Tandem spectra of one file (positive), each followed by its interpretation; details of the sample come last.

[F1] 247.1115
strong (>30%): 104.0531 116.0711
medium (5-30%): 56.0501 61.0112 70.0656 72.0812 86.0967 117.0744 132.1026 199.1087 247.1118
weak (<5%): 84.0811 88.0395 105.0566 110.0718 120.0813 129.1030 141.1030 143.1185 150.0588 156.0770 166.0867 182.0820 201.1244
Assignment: [M+H]+ of C10H18N2O3S; probably Methionylproline, CSCCC(N)C(=O)N1CCCC1C(=O)O or a near isomer. Class: Carboxylic acids and derivatives. It comes off at 0.6 min.
Annotated peaks: 56.0501 = C3H6N+ | 61.0112 = C2H5S+ | 70.0656 = C4H8N+ | 72.0812 = C4H10N+ | 86.0967 = C5H12N+ | 104.0531 = C4H10NS+ | 116.0711 = C5H10NO2+ | 132.1026 = C6H14NO2+ | 199.1087 = C9H15N2O3+ | 201.1244 = C9H17N2O3+ | 247.1118 = C10H19N2O3S+ (precursor)
Structure candidates for C10H18N2O3S [M+H]+, most likely first: 0.75 Methionylproline, CSCCC(N)C(=O)N1CCCC1C(=O)O | 0.25 something else

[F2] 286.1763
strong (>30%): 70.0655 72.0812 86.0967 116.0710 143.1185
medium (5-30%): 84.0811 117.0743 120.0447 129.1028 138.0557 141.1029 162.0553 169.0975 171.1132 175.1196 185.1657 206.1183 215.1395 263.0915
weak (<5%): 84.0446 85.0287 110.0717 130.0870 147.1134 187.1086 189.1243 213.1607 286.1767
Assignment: Tentatively Ala-Val-Pro, CC(N)C(=O)NC(C(=O)N1CCCC1C(=O)O)C(C)C or a related isomer (C13H23N3O4, [M+H]+). Class: Carboxylic acids and derivatives. It comes off at 0.7 min.
Annotated peaks: 70.0655 = C4H8N+ | 72.0812 = C4H10N+ | 84.0811 = C5H10N+ | 85.0287 = C4H5O2+ | 86.0967 = C5H12N+ | 110.0717 = C5H8N3+ | 116.0710 = C5H10NO2+ | 120.0447 = C7H6NO+ | 129.1028 = C6H13N2O+ | 138.0557 = C7H8NO2+ | 141.1029 = C7H13N2O+ | 143.1185 = C7H15N2O+ | 169.0975 = C8H13N2O2+ | 171.1132 = C8H15N2O2+ | 185.1657 = C10H21N2O+ | 189.1243 = C8H17N2O3+ | 206.1183 = C12H16NO2+ | 215.1395 = C10H19N2O3+ | 286.1767 = C13H24N3O4+ (precursor)
Structure candidates for C13H23N3O4 [M+H]+, most likely first: 0.31 Ala-Val-Pro, CC(N)C(=O)NC(C(=O)N1CCCC1C(=O)O)C(C)C | 0.04 Val-Ala-Pro, CC(NC(=O)C(N)C(C)C)C(=O)N1CCCC1C(=O)O | 0.04 CC(C)CC(N)C(=O)NCC(=O)N1CCCC1C(=O)O | 0.61 something else

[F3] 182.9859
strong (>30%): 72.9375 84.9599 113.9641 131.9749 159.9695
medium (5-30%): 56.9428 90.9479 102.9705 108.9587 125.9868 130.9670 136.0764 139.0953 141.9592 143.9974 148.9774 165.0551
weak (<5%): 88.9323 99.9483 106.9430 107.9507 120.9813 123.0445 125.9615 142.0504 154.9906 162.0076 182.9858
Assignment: Likely inorganic or metal-containing ion. It comes off at 0.7 min.

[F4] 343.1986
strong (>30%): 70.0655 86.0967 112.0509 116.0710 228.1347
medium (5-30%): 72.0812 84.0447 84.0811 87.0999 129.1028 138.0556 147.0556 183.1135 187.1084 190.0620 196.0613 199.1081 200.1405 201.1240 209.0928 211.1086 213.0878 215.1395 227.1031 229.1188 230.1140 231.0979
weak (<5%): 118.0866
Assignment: Tentatively Leu-Asn-Pro, CC(C)CC(N)C(=O)NC(CC(N)=O)C(=O)N1CCCC1C(=O)O or a related isomer (C15H26N4O5, [M+H]+). It comes off at 0.7 min.
Annotated peaks: 70.0655 = C4H8N+ | 72.0812 = C4H10N+ | 84.0447 = C4H6NO+ | 84.0811 = C5H10N+ | 86.0967 = C5H12N+ | 112.0509 = C4H6N3O+ | 116.0710 = C5H10NO2+ | 118.0866 = C5H12NO2+ | 129.1028 = C6H13N2O+ | 138.0556 = C7H8NO2+ | 147.0556 = C8H7N2O+ | 183.1135 = C9H15N2O2+ | 187.1084 = C8H15N2O3+ | 196.0613 = C9H10NO4+ | 199.1081 = C9H15N2O3+ | 200.1405 = C9H18N3O2+ | 201.1240 = C9H17N2O3+ | 209.0928 = C10H13N2O3+ | 211.1086 = C10H15N2O3+ | 213.0878 = C9H13N2O4+ | 215.1395 = C10H19N2O3+ | 227.1031 = C10H15N2O4+ | 228.1347 = C10H18N3O3+ | 229.1188 = C10H17N2O4+ | 230.1140 = C9H16N3O4+ | 231.0979 = C9H15N2O5+
Structure candidates for C15H26N4O5 [M+H]+, most likely first: 0.38 Leu-Asn-Pro, CC(C)CC(N)C(=O)NC(CC(N)=O)C(=O)N1CCCC1C(=O)O | 0.07 Ile-Asn-Pro, CCC(C)C(N)C(=O)NC(CC(N)=O)C(=O)N1CCCC1C(=O)O | 0.55 something else

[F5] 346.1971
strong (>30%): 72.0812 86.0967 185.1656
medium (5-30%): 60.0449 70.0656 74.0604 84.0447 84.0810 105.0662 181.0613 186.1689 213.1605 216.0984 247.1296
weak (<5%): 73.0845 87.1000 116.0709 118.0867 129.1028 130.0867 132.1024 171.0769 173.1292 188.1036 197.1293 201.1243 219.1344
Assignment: C15H28N3O6+; most likely C15H27N3O6 as [M+H]+. No structure assigned. Class: Polypeptides. It comes off at 0.8 min.
Annotated peaks: 60.0449 = C2H6NO+ | 70.0656 = C4H8N+ | 72.0812 = C4H10N+ | 74.0604 = C3H8NO+ | 84.0447 = C4H6NO+ | 84.0810 = C5H10N+ | 86.0967 = C5H12N+ | 105.0662 = C3H9N2O2+ | 171.0769 = C7H11N2O3+ | 181.0613 = C8H9N2O3+ | 185.1656 = C10H21N2O+ | 188.1036 = C7H14N3O3+ | 213.1605 = C11H21N2O2+ | 216.0984 = C8H14N3O4+ | 247.1296 = C10H19N2O5+
Structure candidates for C15H27N3O6 [M+H]+, most likely first: 0.11 Val-Leu-Asp, CC(C)CC(NC(=O)C(N)C(C)C)C(=O)NC(CC(=O)O)C(=O)O | 0.05 Val-Ile-Asp, CCC(C)C(NC(=O)C(N)C(C)C)C(=O)NC(CC(=O)O)C(=O)O | 0.03 Leu-Val-Asp, CC(C)CC(N)C(=O)NC(C(=O)NC(CC(=O)O)C(=O)O)C(C)C | 0.81 something else

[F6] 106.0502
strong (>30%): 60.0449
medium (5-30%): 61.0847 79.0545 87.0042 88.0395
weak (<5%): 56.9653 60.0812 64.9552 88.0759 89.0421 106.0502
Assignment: Likely SERINE, NC(CO)C(=O)O (C3H7NO3, [M+H]+). Class: Carboxylic acids and derivatives. It comes off at 0.8 min.
Annotated peaks: 60.0449 = C2H6NO+ | 88.0395 = C3H6NO2+ | 106.0502 = C3H8NO3+ (precursor)
Structure candidates for C3H7NO3 [M+H]+, most likely first: 0.85 SERINE, NC(CO)C(=O)O | 0.15 something else

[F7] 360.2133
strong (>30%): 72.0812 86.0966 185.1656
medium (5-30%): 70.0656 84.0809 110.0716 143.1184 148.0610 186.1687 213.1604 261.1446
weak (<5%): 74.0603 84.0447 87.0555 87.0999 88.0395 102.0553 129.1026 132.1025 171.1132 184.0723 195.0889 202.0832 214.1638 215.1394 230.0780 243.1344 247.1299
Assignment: Tentatively Leu-Val-Glu, CC(C)CC(N)C(=O)NC(C(=O)NC(CCC(=O)O)C(=O)O)C(C)C or a related isomer (C16H29N3O6, [M+H]+). Class: Polypeptides. It comes off at 0.8 min.
Annotated peaks: 70.0656 = C4H8N+ | 72.0812 = C4H10N+ | 84.0809 = C5H10N+ | 86.0966 = C5H12N+ | 110.0716 = C5H8N3+ | 129.1026 = C6H13N2O+ | 143.1184 = C7H15N2O+ | 148.0610 = C5H10NO4+ | 185.1656 = C10H21N2O+ | 213.1604 = C11H21N2O2+ | 261.1446 = C11H21N2O5+
Structure candidates for C16H29N3O6 [M+H]+, most likely first: 0.06 Val-Ile-Glu, CCC(C)C(NC(=O)C(N)C(C)C)C(=O)NC(CCC(=O)O)C(=O)O | 0.04 Leu-Val-Glu, CC(C)CC(N)C(=O)NC(C(=O)NC(CCC(=O)O)C(=O)O)C(C)C | 0.04 Ile-Val-Glu, CCC(C)C(N)C(=O)NC(C(=O)NC(CCC(=O)O)C(=O)O)C(C)C | 0.86 something else

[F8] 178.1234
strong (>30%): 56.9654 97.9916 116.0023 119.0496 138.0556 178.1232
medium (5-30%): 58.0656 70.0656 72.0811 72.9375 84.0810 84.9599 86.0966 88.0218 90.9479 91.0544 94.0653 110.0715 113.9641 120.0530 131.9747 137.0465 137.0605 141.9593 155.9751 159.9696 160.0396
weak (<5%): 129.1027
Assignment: Best ion formula, uncertain: C11H16NO+. This spectrum alone may not be enough to confirm it. Much of the strong signal is not assigned to this ion. It comes off at 0.8 min.

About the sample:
Species: Mus musculus
Mass spectrometer: Q-Exactive
Material: feces
Title: assorted dataset
